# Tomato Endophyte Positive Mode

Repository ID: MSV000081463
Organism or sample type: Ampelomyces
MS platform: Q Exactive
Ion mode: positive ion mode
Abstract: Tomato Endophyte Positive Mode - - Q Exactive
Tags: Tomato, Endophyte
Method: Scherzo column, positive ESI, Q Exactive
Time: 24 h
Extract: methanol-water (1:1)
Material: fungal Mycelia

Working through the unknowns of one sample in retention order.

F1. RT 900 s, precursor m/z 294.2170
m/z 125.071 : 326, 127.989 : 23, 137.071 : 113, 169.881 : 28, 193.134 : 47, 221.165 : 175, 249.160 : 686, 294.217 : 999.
Mass differences fit C2H7N to 249.160. Formula candidates: C16H28N3O2+ 0.66. Assuming C16H28N3O2+: assigned ions: 249.160 C14H21N2O2+, 221.165 C13H21N2O+, 193.134 C11H17N2O+, 137.071 C7H9N2O+, 125.071 C6H9N2O+.

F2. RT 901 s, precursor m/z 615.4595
m/z 144.926 : 10, 163.981 : 9, 164.044 : 9, 168.139 : 9, 319.224 : 220 [C18H32NaO3+], 335.218 : 169 [C18H32NaO4+], 337.233 : 60, 597.446 : 39, 615.460 : 999 [C36H64NaO6+ precursor].
Tentative composition C36H64NaO6+. Confidence 0.53.

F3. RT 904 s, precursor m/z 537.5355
m/z 281.295 : 392 [C18H37N2+], 282.279 : 999 [C18H36NO+], 299.305 : 258 [C18H39N2O+], 537.534 : 110 [C34H69N2O2+ precursor].
[M+H]+ of C34H68N2O2; probably N-[2-(hexadecanoylamino)ethyl]hexadecanamide, CCCCCCCCCCCCCCCC(=O)NCCNC(=O)CCCCCCCCCCCCCCC or a near isomer. Class: Fatty Acyls. Confidence 0.73.
Chance of each structure for C34H68N2O2 [M+H]+: N-[2-(hexadecanoylamino)ethyl]hexadecanamide, CCCCCCCCCCCCCCCC(=O)NCCNC(=O)CCCCCCCCCCCCCCC (0.73); 2-hexyl-N-[2-(2-hexyldecanoylamino)ethyl]decanamide, CCCCCCCCC(CCCCCC)C(=O)NCCNC(=O)C(CCCCCC)CCCCCCCC (0.04); none of these (0.23)

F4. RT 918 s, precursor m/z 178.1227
m/z 91.054 : 359 [C7H7+ loss of C4H9NO], 119.049 : 705 [C8H7O+ loss of C3H9N], 178.123 : 999 [C11H16NO+ precursor].
Ion formula C11H16NO+; adduct and structure open. Confidence 1.00.
Chance of each structure for C11H16NO [M]+: trimethyl(phenacyl)azanium, C[N+](C)(C)CC(=O)c1ccccc1 (0.28); (2-formylphenyl)methyl-trimethylazanium, C[N+](C)(C)Cc1ccccc1C=O (0.18); [(E)-2-(4-hydroxyphenyl)ethenyl]-trimethylazanium, C[N+](C)(C)C=Cc1ccc(O)cc1 (0.13); trimethyl-(4-methylbenzoyl)azanium, Cc1ccc(C(=O)[N+](C)(C)C)cc1 (0.05); none of these (0.36)

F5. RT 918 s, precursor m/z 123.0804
m/z 81.070 : 6 [C6H9+ loss of C2H2O], 95.086 : 18 [C7H11+ loss of CO], 105.070 : 6 [C8H9+ loss of H2O], 123.081 : 999 [C8H11O+ precursor].
C8H11O+; most likely C8H10O as [M+H]+. No structure assigned. Confidence 0.89.
Chance of each structure for C8H10O [M+H]+: 4,5-dimethylbicyclo[3.1.0]hex-3-en-2-one, CC1=CC(=O)C2CC12C (0.24); bicyclo[3.1.1]hept-3-ene-1-carbaldehyde, O=CC12CC=CC(C1)C2 (0.08); octa-3,4,6-trien-2-one, CC=CC=C=CC(C)=O (0.05); none of these (0.63)

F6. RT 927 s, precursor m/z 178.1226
m/z 91.054 : 464 [C7H7+ loss of C4H9NO], 119.049 : 879 [C8H7O+ loss of C3H9N], 178.123 : 999 [C11H16NO+ precursor].
Ion formula C11H16NO+; adduct and structure open. Confidence 1.00.
Chance of each structure for C11H16NO [M]+: trimethyl(phenacyl)azanium, C[N+](C)(C)CC(=O)c1ccccc1 (0.28); (2-formylphenyl)methyl-trimethylazanium, C[N+](C)(C)Cc1ccccc1C=O (0.18); [(E)-2-(4-hydroxyphenyl)ethenyl]-trimethylazanium, C[N+](C)(C)C=Cc1ccc(O)cc1 (0.13); trimethyl-(4-methylbenzoyl)azanium, Cc1ccc(C(=O)[N+](C)(C)C)cc1 (0.05); none of these (0.36)

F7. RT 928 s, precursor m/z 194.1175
m/z 107.049 : 123 [C7H7O+ loss of C4H9NO], 135.044 : 916 [C8H7O2+ loss of C3H9N], 194.118 : 999 [C11H16NO2+ precursor].
Ion formula C11H16NO2+; adduct and structure open. Confidence 0.99.

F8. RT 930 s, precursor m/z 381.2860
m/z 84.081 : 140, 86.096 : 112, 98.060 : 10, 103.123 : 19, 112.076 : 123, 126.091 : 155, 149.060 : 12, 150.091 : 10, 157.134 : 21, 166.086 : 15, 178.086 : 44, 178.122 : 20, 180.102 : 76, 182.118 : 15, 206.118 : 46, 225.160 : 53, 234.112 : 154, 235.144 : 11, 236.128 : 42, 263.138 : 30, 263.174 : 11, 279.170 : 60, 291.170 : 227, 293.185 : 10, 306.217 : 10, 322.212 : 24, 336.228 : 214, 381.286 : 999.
Mass differences fit C2H7N to 336.228, C3H9N to 322.212. Fragments with one fitting formula: 157.134 C8H17N2O+, 126.091 C7H12NO+, 112.076 C6H10NO+, 103.123 C5H15N2+, 86.096 C5H12N+, 84.081 C5H10N+. Commonly read as 86.096 (leucine or isoleucine immonium), 84.081 (lysine or pipecolate immonium), though other structures fit. Formula candidates: C20H37N4O3+ 0.17.

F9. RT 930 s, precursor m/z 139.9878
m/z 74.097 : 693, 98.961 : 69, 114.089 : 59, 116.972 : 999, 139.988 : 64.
Reads as inorganic or metal-containing ion. This scan alone may not settle the call. Confidence 0.78.

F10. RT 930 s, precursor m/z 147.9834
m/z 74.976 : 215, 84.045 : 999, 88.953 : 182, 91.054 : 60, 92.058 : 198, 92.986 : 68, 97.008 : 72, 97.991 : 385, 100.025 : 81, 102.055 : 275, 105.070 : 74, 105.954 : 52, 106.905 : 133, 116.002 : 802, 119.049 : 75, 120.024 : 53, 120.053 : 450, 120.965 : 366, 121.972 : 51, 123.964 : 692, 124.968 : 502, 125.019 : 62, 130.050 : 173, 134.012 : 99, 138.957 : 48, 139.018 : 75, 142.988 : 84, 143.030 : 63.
Reads as inorganic or metal-containing ion. This scan alone may not settle the call. Confidence 0.78.

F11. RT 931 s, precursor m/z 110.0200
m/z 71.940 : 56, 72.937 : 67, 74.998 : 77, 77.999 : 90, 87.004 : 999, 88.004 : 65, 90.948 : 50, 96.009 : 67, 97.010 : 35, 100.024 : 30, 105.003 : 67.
Likely magnesium adduct ion: MgC2H4N3O+. This scan alone may not settle the call. Confidence 0.90.

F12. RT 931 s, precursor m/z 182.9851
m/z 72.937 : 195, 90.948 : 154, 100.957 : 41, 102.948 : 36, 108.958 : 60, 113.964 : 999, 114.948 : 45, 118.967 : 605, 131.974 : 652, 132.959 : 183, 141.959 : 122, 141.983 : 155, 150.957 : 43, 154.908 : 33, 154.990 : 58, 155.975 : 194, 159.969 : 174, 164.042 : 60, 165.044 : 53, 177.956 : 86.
Reads as inorganic or metal-containing ion. Confidence 0.80.

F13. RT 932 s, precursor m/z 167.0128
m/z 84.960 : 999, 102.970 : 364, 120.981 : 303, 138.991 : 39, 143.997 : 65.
Reads as inorganic or metal-containing ion. Confidence 0.80.

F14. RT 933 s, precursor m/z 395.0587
m/z 135.044 : 61 [C8H7O2+], 145.029 : 71 [C9H5O2+], 163.039 : 466 [C9H7O3+], 185.021 : 126 [C9H6NaO3+], 215.017 : 42 [C6H8NaO7+ loss of C9H8O4], 233.027 : 999 [C6H10NaO8+ loss of C9H6O3], 395.059 : 328 [C15H16NaO11+ precursor].
[M+Na]+ of C15H16O11; a weak lead is 2-O-caffeoylglucaric acid, O=C(C=Cc1ccc(O)c(O)c1)OC(C(=O)O)C(O)C(O)C(O)C(=O)O or something close to it. Class: Organooxygen compounds. Confidence 0.53.
Chance of each structure for C15H16O11 [M+Na]+: 2-O-caffeoylglucaric acid, O=C(C=Cc1ccc(O)c(O)c1)OC(C(=O)O)C(O)C(O)C(O)C(=O)O (0.36); O=C(C=Cc1ccc(O)c(O)c1)OC(=O)C(O)C(O)C(O)C(O)C(=O)O (0.04); none of these (0.60)

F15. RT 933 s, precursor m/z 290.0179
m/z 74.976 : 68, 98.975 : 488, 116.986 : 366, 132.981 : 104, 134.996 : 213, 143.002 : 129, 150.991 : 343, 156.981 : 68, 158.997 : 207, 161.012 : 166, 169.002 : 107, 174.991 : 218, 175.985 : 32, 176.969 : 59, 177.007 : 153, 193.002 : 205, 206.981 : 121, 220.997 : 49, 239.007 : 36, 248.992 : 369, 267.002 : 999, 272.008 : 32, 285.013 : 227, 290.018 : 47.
Reads as metal adduct ion. Confidence 0.70.

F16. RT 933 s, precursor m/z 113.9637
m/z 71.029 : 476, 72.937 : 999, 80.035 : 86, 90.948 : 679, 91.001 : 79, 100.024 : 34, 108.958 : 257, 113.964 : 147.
Likely iron adduct ion: FeC2H4NO+. Confidence 0.97.

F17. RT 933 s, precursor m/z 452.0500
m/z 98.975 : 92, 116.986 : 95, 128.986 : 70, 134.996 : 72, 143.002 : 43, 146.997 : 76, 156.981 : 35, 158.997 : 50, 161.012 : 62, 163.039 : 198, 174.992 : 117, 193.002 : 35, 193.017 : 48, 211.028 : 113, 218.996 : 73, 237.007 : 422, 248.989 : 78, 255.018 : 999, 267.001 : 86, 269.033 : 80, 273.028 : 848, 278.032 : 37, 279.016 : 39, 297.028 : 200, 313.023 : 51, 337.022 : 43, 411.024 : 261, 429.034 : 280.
Reads as metal adduct ion. Confidence 0.87.

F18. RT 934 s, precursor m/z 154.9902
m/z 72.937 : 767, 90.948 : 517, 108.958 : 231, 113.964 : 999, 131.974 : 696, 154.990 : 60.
Reads as inorganic or metal-containing ion. Confidence 0.80.

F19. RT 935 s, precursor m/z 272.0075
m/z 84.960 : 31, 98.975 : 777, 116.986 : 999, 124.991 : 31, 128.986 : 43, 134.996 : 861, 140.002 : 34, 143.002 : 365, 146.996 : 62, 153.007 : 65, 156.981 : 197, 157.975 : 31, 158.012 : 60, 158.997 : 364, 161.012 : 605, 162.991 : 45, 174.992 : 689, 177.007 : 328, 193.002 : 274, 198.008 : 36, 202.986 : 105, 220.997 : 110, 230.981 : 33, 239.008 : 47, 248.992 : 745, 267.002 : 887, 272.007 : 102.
Reads as metal adduct ion. Confidence 0.88.
